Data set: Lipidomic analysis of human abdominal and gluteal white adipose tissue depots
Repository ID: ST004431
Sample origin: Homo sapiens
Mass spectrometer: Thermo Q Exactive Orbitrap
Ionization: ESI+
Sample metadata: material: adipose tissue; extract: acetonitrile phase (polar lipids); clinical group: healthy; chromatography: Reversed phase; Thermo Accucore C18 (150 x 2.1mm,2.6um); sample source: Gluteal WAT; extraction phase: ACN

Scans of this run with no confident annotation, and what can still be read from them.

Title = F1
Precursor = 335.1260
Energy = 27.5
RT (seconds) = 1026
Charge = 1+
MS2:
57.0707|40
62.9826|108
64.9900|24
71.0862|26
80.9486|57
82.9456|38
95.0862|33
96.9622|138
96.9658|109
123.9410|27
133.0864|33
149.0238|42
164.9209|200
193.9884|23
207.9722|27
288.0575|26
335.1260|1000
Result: Ion formula C19H20NaO4+; adduct and structure open. Another ion of the same compound would help confirm this.

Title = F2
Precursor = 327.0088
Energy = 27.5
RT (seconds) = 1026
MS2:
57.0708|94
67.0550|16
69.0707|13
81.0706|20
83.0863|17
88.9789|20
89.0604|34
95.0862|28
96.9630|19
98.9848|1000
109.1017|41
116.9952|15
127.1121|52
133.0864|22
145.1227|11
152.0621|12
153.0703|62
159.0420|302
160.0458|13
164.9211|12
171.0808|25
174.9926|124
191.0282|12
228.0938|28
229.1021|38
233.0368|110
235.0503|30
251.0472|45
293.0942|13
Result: Tentative composition C9H19Cl3O4P+. The spectrum may be mixed.

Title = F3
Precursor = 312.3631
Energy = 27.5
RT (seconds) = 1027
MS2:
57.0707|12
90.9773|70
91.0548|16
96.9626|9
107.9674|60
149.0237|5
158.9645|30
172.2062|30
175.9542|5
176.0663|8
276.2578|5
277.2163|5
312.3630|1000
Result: Small ions: 172.2062 C11H26N+, 91.0548 C7H7+.

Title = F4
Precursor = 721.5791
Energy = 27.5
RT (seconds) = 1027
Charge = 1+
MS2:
60.0452|15
65.9162|18
65.9181|86
78.0117|10
96.9625|26
96.9656|17
97.9785|10
184.0739|41
263.2900|14
347.2933|68 C21H40NaO2+
397.2755|1000 C21H42NaO3S+
527.7300|11
597.9417|15
721.5778|212 C42H82NaO5S+ (precursor)
Result: Tentative composition C42H82NaO5S+. Another ion of the same compound would help confirm this.

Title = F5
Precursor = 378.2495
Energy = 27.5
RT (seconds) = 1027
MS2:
53.9182|43
57.0708|67 C4H9+
57.9408|34
63.0112|36
79.0618|36
84.8975|46
89.0603|74 C4H9O2+
96.9623|56
96.9650|92
106.9512|75
129.0187|860 C5H5O4+
133.0860|67 C6H13O3+
157.0137|52 C6H5O5+
164.9211|129
174.0143|47
185.0813|1000 C9H13O4+
224.8761|44
245.1389|103 C12H21O5+
250.9644|50
259.1552|57 C13H23O5+
286.2149|46
338.9543|45
Result: [M+NH4]+ of C18H32O7, probably Tributyl citrate, CCCCOC(=O)CC(O)(CC(=O)OCCCC)C(=O)OCCCC. Class: Carboxylic acids and derivatives.
Possible structures for C18H32O7 [M+NH4]+ (probability): Tributyl citrate, CCCCOC(=O)CC(O)(CC(=O)OCCCC)C(=O)OCCCC, p=71%; tris(2-methylpropyl) 2-hydroxypropane-1,2,3-tricarboxylate, CC(C)COC(=O)CC(O)(CC(=O)OCC(C)C)C(=O)OCC(C)C, p=5%; dibutyl 2-(1-butylperoxyethenyl)-2-hydroxybutanedioate, C=C(OOCCCC)C(O)(CC(=O)OCCCC)C(=O)OCCCC, p=3%; something else, p=21%

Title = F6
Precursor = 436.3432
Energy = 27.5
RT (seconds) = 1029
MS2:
57.0708|176 C4H9+
64.0911|58
71.0863|308 C5H11+
88.9762|56
89.0604|127
96.9224|180
96.9632|275
106.9512|72
113.1331|78 C8H17+
133.0864|87
149.0237|1000 C8H5O3+
164.9209|395
167.0343|330 C8H7O4+
191.0705|289 C11H11O3+
209.0814|228 C11H13O4+
232.9083|581
371.8213|57
Result: [M+NH4]+ of C26H42O4; a weak lead is Diisononyl phthalate, CC(C)CCCCCCOC(=O)c1ccccc1C(=O)OCCCCCCC(C)C or something close to it. Class: Benzene and substituted derivatives.
Possible structures for C26H42O4 [M+NH4]+ (probability): Diisononyl phthalate, CC(C)CCCCCCOC(=O)c1ccccc1C(=O)OCCCCCCC(C)C, p=27%; 3-O-pentadecyl 1-O-propyl benzene-1,3-dicarboxylate, CCCCCCCCCCCCCCCOC(=O)c1cccc(C(=O)OCCC)c1, p=3%; Dinonyl phthalate, CCCCCCCCCOC(=O)c1ccccc1C(=O)OCCCCCCCCC, p=3%; Octyl decyl phthalate, CCCCCCCCCCOC(=O)c1ccccc1C(=O)OCCCCCCCC, p=3%; something else, p=64%

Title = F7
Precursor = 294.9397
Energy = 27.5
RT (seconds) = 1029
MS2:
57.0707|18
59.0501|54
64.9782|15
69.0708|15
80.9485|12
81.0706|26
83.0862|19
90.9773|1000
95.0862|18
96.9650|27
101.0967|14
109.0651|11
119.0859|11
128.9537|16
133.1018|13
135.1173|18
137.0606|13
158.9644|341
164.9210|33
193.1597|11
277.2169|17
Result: Likely inorganic or metal-containing ion.

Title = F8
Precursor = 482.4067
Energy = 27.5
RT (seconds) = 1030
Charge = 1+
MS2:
57.0708|59 C4H9+
58.0661|24
62.0003|21
69.0707|60 C5H9+
71.0863|81 C5H11+
80.9486|39
85.1018|69 C6H13+
87.0811|27
89.0604|1000
90.9772|89
96.9640|199
107.0709|80 C4H11O3+
107.9675|37
131.0877|27
133.0863|918
135.0031|79
141.8517|25
149.1176|161 C7H17O3+
151.0966|25
159.0827|37
177.1126|247
189.2423|29
195.1232|42 C8H19O5+
201.2083|23
218.9203|40
220.9352|35
227.2011|34
239.1492|38
283.1755|195 C12H27O7+
288.9228|44
382.9387|28
404.7267|26
436.0643|24
Result: Ion C25H56NO7+, likely [M+NH4]+ of C25H52O7; structure open.
Possible structures for C25H52O7 [M+NH4]+ (probability): CCCCCCCCCCCCCOCCOCCOCCOCCOCCOCCO, p=15%; CCCCCCCCCCCC(C)OCCOCCOCCOCCOCCOCCO (in silico), p=6%; something else, p=79%

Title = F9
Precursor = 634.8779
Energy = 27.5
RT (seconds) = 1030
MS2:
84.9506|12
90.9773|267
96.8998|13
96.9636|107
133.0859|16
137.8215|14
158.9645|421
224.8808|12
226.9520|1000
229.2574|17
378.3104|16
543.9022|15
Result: Likely inorganic or metal-containing ion.

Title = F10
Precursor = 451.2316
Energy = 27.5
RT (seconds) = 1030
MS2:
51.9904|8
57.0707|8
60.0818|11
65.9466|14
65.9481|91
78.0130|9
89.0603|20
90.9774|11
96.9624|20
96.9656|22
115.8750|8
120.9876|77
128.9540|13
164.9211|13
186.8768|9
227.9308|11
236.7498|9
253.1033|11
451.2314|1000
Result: Ion formula C22H36NaO8+; adduct and structure open. Another ion of the same compound would help confirm this.

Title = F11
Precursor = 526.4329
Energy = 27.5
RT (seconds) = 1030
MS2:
57.0707|82 C4H9+
71.0863|62 C5H11+
85.1018|72 C6H13+
87.0447|49 C4H7O2+
87.0810|58 C5H11O+
89.0604|1000
93.0639|31
96.9624|149
96.9659|109
101.1105|36
102.0918|200
107.0709|93 C4H11O3+
124.1491|34
128.9540|65
133.0863|956
149.1177|203 C7H17O3+
150.1203|37
175.8850|36
177.1125|267
202.1078|40 C9H16NO4+
220.1429|37
221.1390|42
227.2009|60 C14H27O2+
247.2333|32
261.2481|38
294.7929|40
309.8895|34
327.2021|120 C14H31O8+
350.0417|37
Result: Ion C27H60NO8+, likely [M+NH4]+ of C27H56O8; structure open. Class: Organooxygen compounds.
Possible structures for C27H56O8 [M+NH4]+ (probability): CCCCCCCCCCCCCOCCOCCOCCOCCOCCOCCOCCO, p=23%; CC(C)CCCCCCCCCCOCCOCCOCCOCCOCCOCCOCCO, p=7%; CCCCCCCCCCCC(C)OCCOCCOCCOCCOCCOCCOCCO (in silico), p=4%; something else, p=66%

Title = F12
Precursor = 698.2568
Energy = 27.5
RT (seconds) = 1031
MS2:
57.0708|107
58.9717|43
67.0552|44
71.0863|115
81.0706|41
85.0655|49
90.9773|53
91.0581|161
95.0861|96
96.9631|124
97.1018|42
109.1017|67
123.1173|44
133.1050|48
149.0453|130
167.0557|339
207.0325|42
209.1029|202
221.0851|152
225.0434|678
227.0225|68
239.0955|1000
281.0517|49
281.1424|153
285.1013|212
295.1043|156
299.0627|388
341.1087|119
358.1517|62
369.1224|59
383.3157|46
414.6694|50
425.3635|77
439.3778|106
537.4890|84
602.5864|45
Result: Likely siloxane background ion.

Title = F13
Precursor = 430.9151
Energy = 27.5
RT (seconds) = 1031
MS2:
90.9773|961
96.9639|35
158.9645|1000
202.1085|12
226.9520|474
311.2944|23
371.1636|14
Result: Probably not a sample metabolite as such: salt cluster ion, C6H6O12Na7+.

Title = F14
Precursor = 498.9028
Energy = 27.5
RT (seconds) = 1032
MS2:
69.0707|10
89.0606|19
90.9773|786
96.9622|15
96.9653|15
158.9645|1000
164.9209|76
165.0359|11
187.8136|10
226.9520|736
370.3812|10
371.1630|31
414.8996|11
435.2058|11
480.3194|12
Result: Likely inorganic or metal-containing ion.

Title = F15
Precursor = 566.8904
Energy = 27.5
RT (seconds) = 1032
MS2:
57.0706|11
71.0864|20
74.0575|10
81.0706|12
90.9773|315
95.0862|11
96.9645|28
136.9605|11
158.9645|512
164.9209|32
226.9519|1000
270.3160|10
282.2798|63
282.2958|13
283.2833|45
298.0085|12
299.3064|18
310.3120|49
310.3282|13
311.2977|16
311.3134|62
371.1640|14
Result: Probably not a sample metabolite as such: salt cluster ion, C8O8F12Na5+.

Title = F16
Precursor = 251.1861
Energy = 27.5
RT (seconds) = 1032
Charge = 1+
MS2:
53.0394|46 C4H5+
57.0344|68 C3H5O+
57.0708|98 C4H9+
59.0500|809 C3H7O+
69.0706|50 C5H9+
73.0656|33
75.0448|38
81.0706|65 C6H9+
83.0863|103 C6H11+
87.0811|34
89.0604|465 C4H9O2+
93.0704|55 C7H9+
95.0498|104 C6H7O+
95.0862|87 C7H11+
96.9641|55
98.9848|1000
101.0967|419 C6H13O+
107.0860|34
109.1016|38
116.9951|37
117.0915|180 C6H13O2+
119.1071|50 C6H15O2+
121.1019|60 C9H13+
121.1228|50
133.0863|117 C6H13O3+
137.0964|72 C9H13O+
145.1226|36
149.1176|70 C7H17O3+
153.0702|198
159.0421|341
174.9926|39
191.1046|50
195.1150|38
215.1799|55
233.0366|132
233.1902|99
Result: Ion C12H27O5+, likely [M+H]+ of C12H26O5; structure open. The spectrum may be mixed.
